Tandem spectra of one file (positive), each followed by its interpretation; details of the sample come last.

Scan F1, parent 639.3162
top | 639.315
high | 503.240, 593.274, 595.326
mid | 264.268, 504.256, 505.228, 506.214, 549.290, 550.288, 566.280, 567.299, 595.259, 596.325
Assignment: Mass differences fit CO2 to 595.326, C2H6O to 593.274. Retention 7.9 min.

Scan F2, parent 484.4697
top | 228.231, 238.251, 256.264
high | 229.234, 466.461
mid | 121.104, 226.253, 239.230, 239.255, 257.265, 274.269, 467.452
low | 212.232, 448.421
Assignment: Mass differences fit H2O to 466.461. Ranked ion formulas (unconfirmed): C30H62NO3+ (50% of fragment height). Top candidate: [M+H]+ of C30H61NO3. If C30H62NO3+: assigned ions: 466.461 C30H60NO2+, 256.264 C16H34NO+, 238.251 C16H32N+, 228.231 C14H30NO+, 226.253 C15H32N+. Retention 8.6 min.

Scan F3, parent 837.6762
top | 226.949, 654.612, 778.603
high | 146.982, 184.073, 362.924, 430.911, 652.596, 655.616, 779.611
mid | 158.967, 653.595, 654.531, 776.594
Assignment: Mass differences fit C3H9N to 778.603. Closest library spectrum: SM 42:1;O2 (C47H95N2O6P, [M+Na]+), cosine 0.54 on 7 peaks; too weak to name it. Retention 12.2 min.

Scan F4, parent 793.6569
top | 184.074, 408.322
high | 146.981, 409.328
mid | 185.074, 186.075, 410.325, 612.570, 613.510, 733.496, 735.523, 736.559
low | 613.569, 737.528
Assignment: Best ion formula, uncertain: C47H90N2O5P+. Confidence 0.76. Retention 8.1 min.
Peaks:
- 613.510 = C35H70N2O4P+
- 612.570 = C41H74NO2+

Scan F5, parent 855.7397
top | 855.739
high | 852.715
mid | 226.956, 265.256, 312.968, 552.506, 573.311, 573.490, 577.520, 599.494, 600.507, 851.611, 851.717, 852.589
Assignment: Best ion formula, uncertain: C55H99O6+. Retention 11.4 min.

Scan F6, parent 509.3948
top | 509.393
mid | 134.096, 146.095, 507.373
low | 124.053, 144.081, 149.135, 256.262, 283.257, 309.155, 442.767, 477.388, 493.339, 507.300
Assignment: By mass alone: 144.081 C10H10N+, 134.096 C9H12N+. Retention 8.1 min.

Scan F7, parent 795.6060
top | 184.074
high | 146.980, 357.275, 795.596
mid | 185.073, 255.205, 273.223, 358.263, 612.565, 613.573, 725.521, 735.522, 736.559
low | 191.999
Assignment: Tentatively the lipid PC O-38:5 (C46H84NO7P, [M+H]+). What was isolated is the M+1 isotope of that ion. Confidence 0.64. Retention 8.8 min.

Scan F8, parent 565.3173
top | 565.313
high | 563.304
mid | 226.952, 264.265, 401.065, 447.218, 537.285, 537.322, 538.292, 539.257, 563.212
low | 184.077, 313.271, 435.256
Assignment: Mass differences fit CO to 537.322, C2H4 to 537.285. Retention 8.6 min.

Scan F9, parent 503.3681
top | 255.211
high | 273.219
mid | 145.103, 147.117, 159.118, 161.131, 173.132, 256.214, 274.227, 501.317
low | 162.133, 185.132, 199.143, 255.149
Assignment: By mass alone: 147.117 C11H15+. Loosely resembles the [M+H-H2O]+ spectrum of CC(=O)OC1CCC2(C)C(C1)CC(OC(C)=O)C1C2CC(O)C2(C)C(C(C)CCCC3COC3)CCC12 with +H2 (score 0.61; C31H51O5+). Retention 7.9 min.

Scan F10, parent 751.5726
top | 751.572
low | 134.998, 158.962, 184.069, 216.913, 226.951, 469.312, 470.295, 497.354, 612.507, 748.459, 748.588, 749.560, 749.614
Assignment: Best ion formula, uncertain: C43H80N2O6P+. Retention 9.6 min.

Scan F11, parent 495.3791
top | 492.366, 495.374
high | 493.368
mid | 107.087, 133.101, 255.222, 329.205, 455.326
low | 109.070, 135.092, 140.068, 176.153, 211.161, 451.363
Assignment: By mass alone: 133.101 C10H13+. Retention 7.8 min.

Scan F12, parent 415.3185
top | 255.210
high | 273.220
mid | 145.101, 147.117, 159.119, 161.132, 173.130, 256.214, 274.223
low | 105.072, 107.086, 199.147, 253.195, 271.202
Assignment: Ion C27H43O3+, likely [M+H]+ of C27H42O3; structure open. Confidence 0.76. Retention 7.6 min.
Peaks:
- 273.220 = C19H29O+
- 255.210 = C19H27+
- 253.195 = C19H25+
- 199.147 = C15H19+
- 161.132 = C12H17+
- 147.117 = C11H15+
- 145.101 = C11H13+
- 107.086 = C8H11+
Ranked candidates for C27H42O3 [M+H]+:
- CC1COC23OC4CC5C6CCC7CC(O)CCC7(C)C6CCC5(C)C4C2(C)C3C1 0.08
- CC1C=CC2(OC1)OC1CC3C4CCC5CC(O)CCC5(C)C4CCC3(C)C1C2C (in silico) 0.07
- not listed 0.85

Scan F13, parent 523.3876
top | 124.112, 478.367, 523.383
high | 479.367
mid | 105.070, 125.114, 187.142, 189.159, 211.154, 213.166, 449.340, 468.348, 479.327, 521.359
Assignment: Mass differences fit CH3NO to 478.367. By mass alone: 124.112 C8H14N+, 105.070 C8H9+. Retention 7.2 min.

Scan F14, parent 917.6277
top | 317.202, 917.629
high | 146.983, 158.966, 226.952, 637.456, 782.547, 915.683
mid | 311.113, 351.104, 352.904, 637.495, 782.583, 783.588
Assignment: No confident match or formula. Retention 9.9 min.

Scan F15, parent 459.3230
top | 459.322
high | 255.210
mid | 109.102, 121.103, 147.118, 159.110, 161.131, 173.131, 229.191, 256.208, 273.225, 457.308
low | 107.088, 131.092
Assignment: By mass alone: 109.102 C8H13+. Retention 7.9 min.

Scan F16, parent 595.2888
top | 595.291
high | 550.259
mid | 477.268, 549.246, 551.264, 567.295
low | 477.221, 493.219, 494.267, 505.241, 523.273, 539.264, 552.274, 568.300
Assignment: Mass differences fit CO to 567.295, C2H6O to 549.246. Retention 7.9 min.

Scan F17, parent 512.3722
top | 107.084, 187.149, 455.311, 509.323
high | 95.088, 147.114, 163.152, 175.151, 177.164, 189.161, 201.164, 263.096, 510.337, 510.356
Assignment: Unknown. Retention 6.9 min.

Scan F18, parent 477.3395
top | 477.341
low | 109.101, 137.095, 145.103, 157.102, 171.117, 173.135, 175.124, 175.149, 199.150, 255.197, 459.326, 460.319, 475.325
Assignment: By mass alone: 171.117 C13H15+, 157.102 C12H13+, 109.101 C8H13+. Retention 7.4 min.

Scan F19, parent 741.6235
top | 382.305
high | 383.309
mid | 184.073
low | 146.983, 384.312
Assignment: Best ion formula, uncertain: C43H86N2O5P+. Confidence 0.54. Retention 7.9 min.
Peaks:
- 382.305 = C19H45NO4P+
- 184.073 = C5H15NO4P+

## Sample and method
Source given for the study: animalia
Instrument: maXis
Preparation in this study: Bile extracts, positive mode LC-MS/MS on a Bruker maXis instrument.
Material: bile
Method: positive mode LC-MS/MS, maXis
Title: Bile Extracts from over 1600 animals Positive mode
